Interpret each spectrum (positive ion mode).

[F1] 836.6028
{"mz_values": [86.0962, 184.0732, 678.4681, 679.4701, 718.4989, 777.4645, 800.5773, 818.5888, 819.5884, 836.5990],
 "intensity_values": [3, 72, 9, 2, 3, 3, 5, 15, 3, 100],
 "annotation": ["C5H12N+", "C5H15NO4P+", "C35H69NO9P+", "", "C38H73NO9P+", "", "C44H83NO9P+", "C44H85NO10P+", "", "C44H87NO11P+ (precursor)"]}
Interpretation: Tentatively the lipid PC 36:1;O3 (C44H86NO11P, [M+H]+). Confidence 0.56.

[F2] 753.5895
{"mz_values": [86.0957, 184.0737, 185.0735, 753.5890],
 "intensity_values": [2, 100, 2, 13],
 "annotation": ["", "C5H15NO4P+", "", "C43H82N2O6P+ (precursor)"]}
Interpretation: C43H82N2O6P+; most likely C43H81N2O6P as [M+H]+. No structure assigned. Confidence 0.82.

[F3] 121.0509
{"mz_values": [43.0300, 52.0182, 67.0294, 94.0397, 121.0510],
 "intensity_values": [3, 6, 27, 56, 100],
 "annotation": ["", "C3H2N+", "C3H3N2+", "C4H4N3+", "C5H5N4+ (precursor)"]}
Interpretation: Likely Purine, c1ncc2nc[nH]c2n1 (C5H4N4, [M+H]+). Confidence 0.86.
Candidates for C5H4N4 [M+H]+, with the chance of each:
0.86 Purine, c1ncc2nc[nH]c2n1
0.14 something else

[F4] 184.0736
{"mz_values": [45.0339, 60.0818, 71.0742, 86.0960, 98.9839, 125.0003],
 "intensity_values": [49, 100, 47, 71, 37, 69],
 "annotation": ["C2H5O+", "", "", "C5H12N+", "H4O4P+", "C2H6O4P+"]}
Interpretation: Composition C5H15NO4P+; not identified further. May be an in-source fragment. Confidence 1.00.

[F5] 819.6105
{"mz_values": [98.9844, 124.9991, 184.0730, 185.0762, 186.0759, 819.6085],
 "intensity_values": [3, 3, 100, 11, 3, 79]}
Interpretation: Likely the lipid PC O-40:7 (C48H84NO7P, [M+H]+). The selected precursor is its M+1 isotope peak. Confidence 0.88.

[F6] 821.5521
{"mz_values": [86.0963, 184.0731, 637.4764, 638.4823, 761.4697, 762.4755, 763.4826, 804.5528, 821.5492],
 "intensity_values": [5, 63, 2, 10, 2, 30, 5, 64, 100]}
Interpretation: Mass differences fit C3H9N to 762.4755. Fragments with one fitting formula: 86.0963 C5H12N+.

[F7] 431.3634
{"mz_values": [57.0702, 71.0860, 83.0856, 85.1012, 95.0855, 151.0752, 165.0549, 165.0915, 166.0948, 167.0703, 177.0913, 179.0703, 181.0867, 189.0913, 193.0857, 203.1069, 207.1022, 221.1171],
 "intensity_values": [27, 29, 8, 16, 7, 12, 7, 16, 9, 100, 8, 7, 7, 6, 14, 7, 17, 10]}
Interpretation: Fragments with one fitting formula: 167.0703 C9H11O3+, 165.0915 C10H13O2+, 95.0855 C7H11+, 85.1012 C6H13+, 83.0856 C6H11+, 71.0860 C5H11+, 57.0702 C4H9+.

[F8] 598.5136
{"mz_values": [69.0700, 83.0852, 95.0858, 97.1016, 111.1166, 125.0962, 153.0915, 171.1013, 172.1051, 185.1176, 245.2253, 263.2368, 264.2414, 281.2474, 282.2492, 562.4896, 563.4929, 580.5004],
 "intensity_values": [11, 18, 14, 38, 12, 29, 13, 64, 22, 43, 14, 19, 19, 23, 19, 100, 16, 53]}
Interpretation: Mass differences fit H2O to 580.5004, 2 H2O to 562.4896. Fragments with one fitting formula: 171.1013 C9H15O3+, 125.0962 C8H13O+, 111.1166 C8H15+, 97.1016 C7H13+, 95.0858 C7H11+, 83.0852 C6H11+, 69.0700 C5H9+.

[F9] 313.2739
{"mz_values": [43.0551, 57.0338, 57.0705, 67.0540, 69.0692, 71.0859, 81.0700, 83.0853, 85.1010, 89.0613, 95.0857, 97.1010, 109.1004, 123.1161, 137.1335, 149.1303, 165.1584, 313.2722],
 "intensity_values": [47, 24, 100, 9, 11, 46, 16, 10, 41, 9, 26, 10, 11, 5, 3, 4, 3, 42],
 "annotation": ["C3H7+", "C3H5O+", "C4H9+", "C5H7+", "C5H9+", "C5H11+", "C6H9+", "C6H11+", "C6H13+", "", "C7H11+", "C7H13+", "C8H13+", "C9H15+", "", "", "", "C19H37O3+ (precursor)"]}
Interpretation: Likely the lipid MG 16:0 (C19H38O4, [M+H-H2O]+). Confidence 0.82.

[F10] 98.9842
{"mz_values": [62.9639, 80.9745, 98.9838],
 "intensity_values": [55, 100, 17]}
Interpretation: Composition H4O4P+; not identified further. May be an in-source fragment.

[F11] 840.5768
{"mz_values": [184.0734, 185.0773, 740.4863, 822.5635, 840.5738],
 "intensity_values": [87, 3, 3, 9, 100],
 "annotation": ["C5H15NO4P+", "", "", "C46H81NO9P+", "C46H83NO10P+ (precursor)"]}
Interpretation: Tentatively the lipid PS 40:4 (C46H82NO10P, [M+H]+). This spectrum alone may not be enough to confirm it. Confidence 0.56.

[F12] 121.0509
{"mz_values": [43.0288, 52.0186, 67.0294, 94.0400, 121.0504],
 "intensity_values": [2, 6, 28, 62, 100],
 "annotation": ["", "C3H2N+", "C3H3N2+", "C4H4N3+", "C5H5N4+ (precursor)"]}
Interpretation: Likely Purine, c1ncc2nc[nH]c2n1 (C5H4N4, [M+H]+). Confidence 0.86.
Candidates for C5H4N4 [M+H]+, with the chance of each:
0.86 Purine, c1ncc2nc[nH]c2n1
0.14 something else

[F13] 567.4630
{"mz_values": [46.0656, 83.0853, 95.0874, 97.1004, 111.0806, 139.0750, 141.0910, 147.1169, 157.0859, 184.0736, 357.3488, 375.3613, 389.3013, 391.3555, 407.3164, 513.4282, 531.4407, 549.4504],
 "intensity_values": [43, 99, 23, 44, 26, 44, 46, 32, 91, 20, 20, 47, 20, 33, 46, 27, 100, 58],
 "annotation": ["", "C6H11+", "", "C7H13+", "C7H11O+", "C8H11O2+", "C8H13O2+", "C11H15+", "C8H13O3+", "C9H12O4+•", "", "C26H47O+", "", "C26H47O2+", "C25H43O4+", "C34H57O3+", "C34H59O4+", "C34H61O5+"]}
Interpretation: Tentatively the lipid FA 34:3;O4 (C34H62O6, [M+H]+). Confidence 0.52.

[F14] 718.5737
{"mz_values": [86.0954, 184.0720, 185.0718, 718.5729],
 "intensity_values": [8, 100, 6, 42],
 "annotation": ["C5H12N+", "C9H12O4+•", "", "C40H81NO7P+ (precursor)"]}
Interpretation: Best ion formula, uncertain: C40H81NO7P+. Class: Glycerophospholipids. Confidence 0.85.

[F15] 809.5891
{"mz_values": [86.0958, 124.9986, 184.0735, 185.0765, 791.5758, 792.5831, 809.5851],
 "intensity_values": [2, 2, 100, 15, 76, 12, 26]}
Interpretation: Best ion formula, uncertain: C46H83NO8P+. The selected precursor is its M+1 isotope peak.

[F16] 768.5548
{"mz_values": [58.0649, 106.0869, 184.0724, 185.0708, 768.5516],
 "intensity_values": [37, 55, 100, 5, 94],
 "annotation": ["C3H8N+", "C4H12NO2+", "C5H15NO4P+", "", "C43H79NO8P+ (precursor)"]}
Interpretation: Best ion formula, uncertain: C43H79NO8P+.

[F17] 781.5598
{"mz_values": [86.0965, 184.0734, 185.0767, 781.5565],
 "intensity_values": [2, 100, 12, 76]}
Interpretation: Likely the lipid PC 36:5 (C44H78NO8P, [M+H]+). The selected precursor is its M+1 isotope peak. Confidence 0.88.

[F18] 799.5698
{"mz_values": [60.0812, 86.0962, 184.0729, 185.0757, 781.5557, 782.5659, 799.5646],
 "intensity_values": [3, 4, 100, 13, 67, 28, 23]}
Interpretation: Composition C44H81NO9P+; not identified further. The selected precursor is its M+1 isotope peak.

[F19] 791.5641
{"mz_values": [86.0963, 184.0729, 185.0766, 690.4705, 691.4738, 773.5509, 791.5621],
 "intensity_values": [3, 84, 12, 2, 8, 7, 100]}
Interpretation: Likely the lipid PC 34:2;O2 (C42H80NO10P, [M+H]+). The selected precursor is its M+1 isotope peak. Confidence 0.82.

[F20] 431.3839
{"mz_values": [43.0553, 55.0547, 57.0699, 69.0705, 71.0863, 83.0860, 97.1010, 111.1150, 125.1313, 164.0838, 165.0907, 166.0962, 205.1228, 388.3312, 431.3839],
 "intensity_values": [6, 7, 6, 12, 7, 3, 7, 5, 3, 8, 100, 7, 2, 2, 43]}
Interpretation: Ranked ion formulas (unconfirmed): C24H51N2O4+ (51% of fragment height). Fragments with one fitting formula: 97.1010 C7H13+, 69.0705 C5H9+, 57.0699 C4H9+, 55.0547 C4H7+.

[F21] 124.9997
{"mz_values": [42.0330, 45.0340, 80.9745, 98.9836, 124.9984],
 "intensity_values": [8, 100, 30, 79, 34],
 "annotation": ["", "C2H5O+", "H2O3P+", "H4O4P+", "C2H6O4P+ (precursor)"]}
Interpretation: C2H6O4P+; most likely C2H5O4P as [M+H]+. No structure assigned. Confidence 0.74.
Candidates, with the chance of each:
0.39 O=P1(O)OCCO1 as [M+H]+
0.08 2-Hydroxyethyl phosphate, O=P(O)(O)OCCO as [M+H-H2O]+
0.53 something else

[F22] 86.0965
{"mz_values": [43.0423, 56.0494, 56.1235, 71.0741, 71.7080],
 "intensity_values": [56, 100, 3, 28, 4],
 "annotation": ["", "C3H6N+", "", "", ""]}
Interpretation: Composition C5H12N+; not identified further. Confidence 1.00.

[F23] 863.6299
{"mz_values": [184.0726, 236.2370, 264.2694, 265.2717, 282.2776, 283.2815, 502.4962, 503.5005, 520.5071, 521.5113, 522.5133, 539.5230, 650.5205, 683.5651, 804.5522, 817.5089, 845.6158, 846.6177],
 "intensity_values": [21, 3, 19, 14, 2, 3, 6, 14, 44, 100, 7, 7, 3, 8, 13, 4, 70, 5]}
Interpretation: Composition C46H88NO13+; not identified further. The selected precursor is its M+1 isotope peak.

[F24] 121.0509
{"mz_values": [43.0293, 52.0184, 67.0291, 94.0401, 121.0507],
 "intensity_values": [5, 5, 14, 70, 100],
 "annotation": ["", "C3H2N+", "C3H3N2+", "C4H4N3+", "C5H5N4+ (precursor)"]}
Interpretation: Likely Purine, c1ncc2nc[nH]c2n1 (C5H4N4, [M+H]+). Confidence 0.86.
Candidates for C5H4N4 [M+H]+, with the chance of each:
0.86 Purine, c1ncc2nc[nH]c2n1
0.14 something else

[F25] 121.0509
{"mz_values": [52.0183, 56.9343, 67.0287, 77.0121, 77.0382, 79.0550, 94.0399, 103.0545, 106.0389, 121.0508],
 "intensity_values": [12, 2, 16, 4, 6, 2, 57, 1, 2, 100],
 "annotation": ["C3H2N+", "", "C3H3N2+", "", "", "", "C4H4N3+", "", "", "C5H5N4+ (precursor)"]}
Interpretation: Likely Purine, c1ncc2nc[nH]c2n1 (C5H4N4, [M+H]+). Confidence 0.85.
Candidates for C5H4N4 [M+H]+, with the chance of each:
0.85 Purine, c1ncc2nc[nH]c2n1
0.15 something else

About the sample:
Species: Homo sapiens
Mass spectrometer: 6545 Q-TOF LC/MS
Dose: 40 uL injection
Study: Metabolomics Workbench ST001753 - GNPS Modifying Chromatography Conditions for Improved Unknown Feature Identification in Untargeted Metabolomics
Tags: GNPS
